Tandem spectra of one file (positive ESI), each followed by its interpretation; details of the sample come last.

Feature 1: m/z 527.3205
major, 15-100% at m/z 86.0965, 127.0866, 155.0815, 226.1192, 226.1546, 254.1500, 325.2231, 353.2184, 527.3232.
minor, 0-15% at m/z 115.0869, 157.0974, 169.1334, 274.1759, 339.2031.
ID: By mass alone: 155.0815 C7H11N2O2+, 127.0866 C6H11N2O+, 86.0965 C5H12N+. Commonly read as 86.0965 (leucine or isoleucine immonium), though other structures fit. Tentative formulas, best first: C27H44N4NaO5+ (score 0.15, explains 97%). RT = 3.6 min

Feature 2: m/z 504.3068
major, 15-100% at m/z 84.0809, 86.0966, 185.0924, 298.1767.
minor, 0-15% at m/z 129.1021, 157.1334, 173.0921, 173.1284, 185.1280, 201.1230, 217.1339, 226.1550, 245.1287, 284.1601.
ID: Peaks explained: 298.1767 C14H24N3O4+, 86.0966 C5H12N+. Tentative composition C27H42N3O6+. RT = 3.6 min

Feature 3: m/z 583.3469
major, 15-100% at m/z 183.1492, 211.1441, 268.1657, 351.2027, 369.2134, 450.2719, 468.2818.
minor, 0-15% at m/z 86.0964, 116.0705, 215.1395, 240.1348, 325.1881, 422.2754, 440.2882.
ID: By mass alone: 116.0705 C5H10NO2+, 86.0964 C5H12N+. RT = 3.6 min

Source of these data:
Source: Escherichia coli
Mass spectrometer: Q Exactive
Preparation in this study: Extracts of bacterial cultures analysed by LC-MS/MS on a Q Exactive for feature-based molecular networking.
Strain: Nissle
Title: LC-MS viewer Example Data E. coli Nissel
